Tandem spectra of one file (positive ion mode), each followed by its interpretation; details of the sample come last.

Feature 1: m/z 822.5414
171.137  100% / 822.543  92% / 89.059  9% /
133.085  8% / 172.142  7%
Likely CCCCCCCC(=O)OCCOCCOCCOCCOCCOCCOCCOCCOCCOCCOCCOCCOCCOCCOCCO (C38H76O17, [M+NH4]+). Class: Fatty Acyls. Elutes at 5.0 min.
Chance of each structure for C38H76O17 [M+NH4]+: CCCCCCCC(=O)OCCOCCOCCOCCOCCOCCOCCOCCOCCOCCOCCOCCOCCOCCOCCO 73%; CCCCC(CC)C(=O)OCCOCCOCCOCCOCCOCCOCCOCCOCCOCCOCCOCCOCCOCCOCCO 4%; other 23%
Assigned peaks: 89.059: C4H9O2+ (*CCOCCO); 133.085: C6H13O3+ (*CCOCCOCCO); 171.137: C10H19O2+ (*CCOC(=O)CCCCCCC); 822.543: C38H80NO17+ (precursor)

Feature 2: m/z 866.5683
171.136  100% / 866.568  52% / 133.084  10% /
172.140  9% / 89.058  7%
Ion C40H84NO18+, likely [2M+NH4]+ of C20H40O9; structure open. Another ion of the same compound would help confirm this. Elutes at 5.0 min.
Assigned peaks: 89.058: C4H9O2+; 171.136: C10H19O2+; 866.568: C40H84NO18+ (precursor)

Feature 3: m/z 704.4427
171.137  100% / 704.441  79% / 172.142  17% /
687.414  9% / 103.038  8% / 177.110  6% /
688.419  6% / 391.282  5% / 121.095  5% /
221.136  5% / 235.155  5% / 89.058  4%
Tentative composition C32H66NO15+. Class: Carboxylic acids and derivatives. Elutes at 5.0 min.
Assigned peaks: 103.038: C4H7O3+; 171.137: C10H19O2+; 687.414: C32H63O15+ loss of NH3; 704.441: C32H66NO15+ (precursor)

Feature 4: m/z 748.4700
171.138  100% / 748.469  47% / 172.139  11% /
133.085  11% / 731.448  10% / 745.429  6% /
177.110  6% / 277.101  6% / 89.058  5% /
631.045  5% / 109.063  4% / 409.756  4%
Ion C34H70NO16+, likely [M+NH4]+ of C34H66O16; structure open. Class: Carboxylic acids and derivatives. A better scan would help confirm this. Elutes at 5.1 min.
Chance of each structure for C34H66O16 [M+NH4]+: CCCCCCCC(=O)OCCOCCOCCOCCOCCOCCOCCOCCOCCOCCOCCOCCOCC(=O)O 42%; other 58%
Assigned peaks: 171.138: C10H19O2+; 277.101: C22H13+; 748.469: C34H70NO16+ (precursor)

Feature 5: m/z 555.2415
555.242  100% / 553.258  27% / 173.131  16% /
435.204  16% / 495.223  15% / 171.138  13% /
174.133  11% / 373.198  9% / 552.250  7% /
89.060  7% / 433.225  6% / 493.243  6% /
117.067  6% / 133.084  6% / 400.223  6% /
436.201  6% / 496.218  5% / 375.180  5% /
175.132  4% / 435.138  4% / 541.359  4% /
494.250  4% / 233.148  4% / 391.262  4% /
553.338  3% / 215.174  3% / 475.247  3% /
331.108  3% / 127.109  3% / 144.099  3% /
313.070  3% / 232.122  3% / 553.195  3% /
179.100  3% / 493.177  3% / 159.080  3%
Tentative composition C25H40NaO12+. A better scan would help confirm this. Elutes at 5.1 min.

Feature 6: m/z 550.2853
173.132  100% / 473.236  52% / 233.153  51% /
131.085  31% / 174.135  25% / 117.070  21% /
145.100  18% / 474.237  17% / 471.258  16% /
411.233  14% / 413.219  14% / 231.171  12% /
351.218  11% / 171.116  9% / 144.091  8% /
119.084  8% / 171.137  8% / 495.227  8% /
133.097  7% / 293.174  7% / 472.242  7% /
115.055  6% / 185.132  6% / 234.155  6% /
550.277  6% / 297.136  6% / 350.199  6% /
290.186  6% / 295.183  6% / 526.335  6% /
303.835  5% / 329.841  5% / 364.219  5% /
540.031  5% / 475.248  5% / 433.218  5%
Tentative composition C25H44NO12+. A better scan would help confirm this. Elutes at 5.1 min.
Assigned peaks: 117.070: C9H9+; 119.084: C9H11+; 131.085: C10H11+; 145.100: C11H13+; 171.116: C13H15+; 171.137: C10H19O2+; 173.132: C13H17+; 185.132: C14H17+; 233.153: C15H21O2+; 293.174: C17H25O4+; 351.218: C20H31O5+; 413.219: C24H31NO5+•; 471.258: C24H39O9+ loss of CH5NO3; 473.236: C23H37O10+ loss of C2H7NO2

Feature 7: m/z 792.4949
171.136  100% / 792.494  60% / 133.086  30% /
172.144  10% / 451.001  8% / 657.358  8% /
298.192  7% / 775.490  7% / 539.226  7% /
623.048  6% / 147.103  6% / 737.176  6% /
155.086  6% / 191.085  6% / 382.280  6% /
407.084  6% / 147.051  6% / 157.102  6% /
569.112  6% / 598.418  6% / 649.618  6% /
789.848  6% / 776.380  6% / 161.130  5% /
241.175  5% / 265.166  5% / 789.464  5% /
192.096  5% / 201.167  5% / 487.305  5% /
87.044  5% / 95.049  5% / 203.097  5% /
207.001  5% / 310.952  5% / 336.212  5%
Composition C36H74NO17+; not identified further. A better scan would help confirm this. Some main peaks are unassigned, so the spectrum may be mixed. Elutes at 5.1 min.

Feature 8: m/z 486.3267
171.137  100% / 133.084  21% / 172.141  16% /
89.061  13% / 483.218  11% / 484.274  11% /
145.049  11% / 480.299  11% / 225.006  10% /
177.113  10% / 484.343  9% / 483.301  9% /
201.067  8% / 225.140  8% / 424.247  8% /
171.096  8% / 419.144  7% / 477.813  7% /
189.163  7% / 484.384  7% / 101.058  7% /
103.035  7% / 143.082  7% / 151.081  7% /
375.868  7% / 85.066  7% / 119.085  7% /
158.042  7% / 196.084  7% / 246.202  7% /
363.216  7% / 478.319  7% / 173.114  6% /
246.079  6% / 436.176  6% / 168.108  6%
Fragments with one fitting formula: 119.085 C9H11+, 85.066 C5H9O+. Elutes at 5.1 min.

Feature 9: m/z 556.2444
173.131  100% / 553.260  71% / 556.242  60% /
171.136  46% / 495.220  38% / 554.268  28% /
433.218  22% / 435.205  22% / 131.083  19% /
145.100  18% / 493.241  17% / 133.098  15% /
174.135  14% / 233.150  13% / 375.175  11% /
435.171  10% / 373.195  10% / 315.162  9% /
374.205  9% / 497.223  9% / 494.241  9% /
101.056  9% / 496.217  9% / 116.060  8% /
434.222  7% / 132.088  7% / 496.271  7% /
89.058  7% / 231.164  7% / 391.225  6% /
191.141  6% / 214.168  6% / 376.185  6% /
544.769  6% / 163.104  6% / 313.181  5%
Tentative composition C25H40NaO12+. What was isolated is the M+1 isotope of that ion. Elutes at 5.1 min.

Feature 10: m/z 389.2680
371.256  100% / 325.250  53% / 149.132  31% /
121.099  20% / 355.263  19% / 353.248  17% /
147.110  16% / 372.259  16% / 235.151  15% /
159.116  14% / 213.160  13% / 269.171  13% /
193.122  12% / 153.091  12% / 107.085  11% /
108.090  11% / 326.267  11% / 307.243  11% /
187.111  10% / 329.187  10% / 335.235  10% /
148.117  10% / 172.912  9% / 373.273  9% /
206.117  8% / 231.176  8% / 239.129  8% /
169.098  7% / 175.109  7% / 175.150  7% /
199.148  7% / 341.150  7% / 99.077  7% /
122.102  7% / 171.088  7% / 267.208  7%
Ion C24H37O4+, likely [M+H]+ of C24H36O4; structure open. Class: Steroids and steroid derivatives. Elutes at 5.1 min.
Chance of each structure for C24H36O4 [M+H]+: 3,12-Diketocholanic acid, CC(CCC(=O)O)C1CCC2C3CCC4CC(=O)CCC4(C)C3CC(=O)C12C 24%; 3alpha-Hydroxy-12-oxo-5beta-chol-8-en-24-oic Acid, CC(CCC(=O)O)C1CCC2C3=C(CC(=O)C21C)C1(C)CCC(O)CC1CC3 4%; other 72%
Assigned peaks: 107.085: C8H11+; 149.132: C11H17+; 153.091: C9H13O2+; 159.116: C12H15+; 187.111: C13H15O+; 193.122: C12H17O2+; 199.148: C15H19+; 325.250: C23H33O+ loss of CH2O2 + H2O; 335.235: C24H31O+ loss of 3 H2O; 353.248: C24H33O2+ loss of 2 H2O; 371.256: C24H35O3+ loss of H2O

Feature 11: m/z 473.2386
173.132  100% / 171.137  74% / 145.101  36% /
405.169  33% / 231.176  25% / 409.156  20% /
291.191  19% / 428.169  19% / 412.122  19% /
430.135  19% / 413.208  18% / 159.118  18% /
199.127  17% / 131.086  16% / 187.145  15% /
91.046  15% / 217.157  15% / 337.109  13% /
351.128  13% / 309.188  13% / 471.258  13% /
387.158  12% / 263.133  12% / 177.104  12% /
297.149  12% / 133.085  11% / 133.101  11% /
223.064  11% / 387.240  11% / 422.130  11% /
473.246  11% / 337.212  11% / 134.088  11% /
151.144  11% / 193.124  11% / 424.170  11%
Tentative composition C23H37O10+. Elutes at 5.1 min.

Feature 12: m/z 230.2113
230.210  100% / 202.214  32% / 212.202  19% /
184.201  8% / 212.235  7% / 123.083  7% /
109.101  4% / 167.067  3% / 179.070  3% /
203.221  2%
Composition C13H28NO2+; not identified further. A better scan would help confirm this. Elutes at 5.1 min.

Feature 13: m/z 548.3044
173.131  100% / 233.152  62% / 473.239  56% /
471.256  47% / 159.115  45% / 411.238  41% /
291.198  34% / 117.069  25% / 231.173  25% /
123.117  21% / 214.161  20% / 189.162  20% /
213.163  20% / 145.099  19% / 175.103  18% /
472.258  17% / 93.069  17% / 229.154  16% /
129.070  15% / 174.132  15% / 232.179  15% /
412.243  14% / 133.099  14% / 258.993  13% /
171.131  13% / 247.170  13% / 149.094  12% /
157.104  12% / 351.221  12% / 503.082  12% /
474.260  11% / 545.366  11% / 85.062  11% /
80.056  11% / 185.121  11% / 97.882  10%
Tentative composition C26H46NO11+. A better scan would help confirm this. Elutes at 5.1 min.
Assigned peaks: 93.069: C7H9+; 117.069: C9H9+; 123.117: C9H15+; 129.070: C10H9+; 173.131: C13H17+; 185.121: C13H15N+•; 189.162: C14H21+; 213.163: C16H21+; 231.173: C16H23O+; 233.152: C15H21O2+; 247.170: C16H23O2+; 291.198: C21H25N+•; 411.238: C22H35O7+; 471.256: C24H39O9+ loss of C2H7NO2; 473.239: C23H37O10+ loss of C3H9NO

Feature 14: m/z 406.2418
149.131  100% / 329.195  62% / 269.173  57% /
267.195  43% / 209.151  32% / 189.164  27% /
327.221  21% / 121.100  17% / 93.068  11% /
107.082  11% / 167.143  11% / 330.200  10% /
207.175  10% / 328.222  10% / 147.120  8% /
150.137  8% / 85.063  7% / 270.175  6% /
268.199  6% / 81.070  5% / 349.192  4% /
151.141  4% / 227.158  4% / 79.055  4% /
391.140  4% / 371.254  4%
Tentative composition C19H36NO8+. A better scan would help confirm this. Elutes at 5.1 min.
Assigned peaks: 79.055: C6H7+; 81.070: C6H9+; 121.100: C9H13+; 167.143: C11H19O+; 189.164: C14H21+; 207.175: C14H23O+; 267.195: C16H27O3+; 269.173: C15H25O4+; 329.195: C17H29O6+ loss of C2H7NO2

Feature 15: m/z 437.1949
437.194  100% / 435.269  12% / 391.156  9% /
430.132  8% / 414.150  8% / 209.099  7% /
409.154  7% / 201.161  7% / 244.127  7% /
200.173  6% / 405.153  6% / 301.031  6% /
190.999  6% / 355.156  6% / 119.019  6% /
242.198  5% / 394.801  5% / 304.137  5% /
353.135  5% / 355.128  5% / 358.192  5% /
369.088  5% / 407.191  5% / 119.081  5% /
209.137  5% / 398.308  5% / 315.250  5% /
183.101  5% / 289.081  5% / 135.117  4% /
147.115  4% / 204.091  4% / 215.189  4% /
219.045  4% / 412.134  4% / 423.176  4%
Tentative composition C24H30NaO6+. A better scan would help confirm this. Elutes at 5.2 min.

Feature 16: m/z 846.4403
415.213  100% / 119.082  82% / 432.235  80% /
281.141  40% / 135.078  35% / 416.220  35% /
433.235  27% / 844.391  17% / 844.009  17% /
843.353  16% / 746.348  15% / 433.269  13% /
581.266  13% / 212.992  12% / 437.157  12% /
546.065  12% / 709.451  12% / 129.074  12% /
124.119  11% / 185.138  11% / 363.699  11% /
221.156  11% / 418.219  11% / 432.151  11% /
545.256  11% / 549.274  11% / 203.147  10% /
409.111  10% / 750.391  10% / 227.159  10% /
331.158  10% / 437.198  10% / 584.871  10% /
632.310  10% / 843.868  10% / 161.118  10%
Tentative composition C48H64NO12+. Another ion of the same compound would help confirm this. Elutes at 5.2 min.
Assigned peaks: 161.118: C8H17O3+; 281.141: C18H19NO2+•; 331.158: C12H27O10+; 409.111: C19H21O10+; 415.213: C27H29NO3+•; 416.220: C27H30NO3+; 418.219: C20H34O9+•; 432.151: C18H26NO11+; 437.157: C25H25O7+; 545.256: C26H41O12+; 746.348: C42H52NO11+; 750.391: C43H58O11+•

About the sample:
Species: Homo sapiens
MS platform: maXis
Study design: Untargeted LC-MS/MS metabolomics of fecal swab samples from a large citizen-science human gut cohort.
Clinical group: healthy
Extract: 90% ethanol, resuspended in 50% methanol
Material: feces
Dataset: AmericanGut3K dataset
Keywords: Fecal
Accession: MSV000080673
